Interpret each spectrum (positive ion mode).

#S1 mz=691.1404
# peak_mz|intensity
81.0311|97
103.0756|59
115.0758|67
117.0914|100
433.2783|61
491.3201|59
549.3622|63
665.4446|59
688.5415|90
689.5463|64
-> Small ions: 117.0914 C6H13O2+, 115.0758 C6H11O2+, 103.0756 C5H11O2+. Observed at 39.9 min.

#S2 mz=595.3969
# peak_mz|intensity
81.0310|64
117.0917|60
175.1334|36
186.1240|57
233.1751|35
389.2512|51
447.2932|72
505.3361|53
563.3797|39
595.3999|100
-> Small ions: 117.0917 C6H13O2+. Observed at 39.9 min.

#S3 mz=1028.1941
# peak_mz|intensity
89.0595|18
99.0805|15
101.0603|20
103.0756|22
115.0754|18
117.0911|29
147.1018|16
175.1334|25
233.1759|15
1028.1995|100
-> Small ions: 117.0911 C6H13O2+, 103.0756 C5H11O2+, 101.0603 C5H9O2+. Observed at 39.9 min.

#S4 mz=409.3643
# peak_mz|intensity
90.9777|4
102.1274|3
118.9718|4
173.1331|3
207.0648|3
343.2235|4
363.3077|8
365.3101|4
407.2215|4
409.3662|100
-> Small ions: 173.1331 C13H17+, 102.1274 C6H16N+. Observed at 40.0 min.

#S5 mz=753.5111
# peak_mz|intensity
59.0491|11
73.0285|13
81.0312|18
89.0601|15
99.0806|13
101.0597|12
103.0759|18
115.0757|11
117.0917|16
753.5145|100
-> Small ions: 117.0917 C6H13O2+, 103.0759 C5H11O2+, 89.0601 C4H9O2+. Tentative formulas, best first: C40H74NaO11+, score 0.37. Observed at 39.9 min.

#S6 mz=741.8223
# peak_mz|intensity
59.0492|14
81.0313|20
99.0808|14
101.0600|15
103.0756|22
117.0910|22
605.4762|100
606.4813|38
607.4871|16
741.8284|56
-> Small ions: 117.0910 C6H13O2+, 103.0756 C5H11O2+, 101.0600 C5H9O2+. Observed at 39.9 min.

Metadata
Sample origin: Streptomyces
Mass spectrometer: maXis
Preparation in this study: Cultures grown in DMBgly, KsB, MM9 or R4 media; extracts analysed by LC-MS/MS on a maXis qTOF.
Strain: SW4
Medium: R4
Project: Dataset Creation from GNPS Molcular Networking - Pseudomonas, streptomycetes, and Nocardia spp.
Keywords: paired omics, Pseudomonas, Nocardia, Streptomycetes
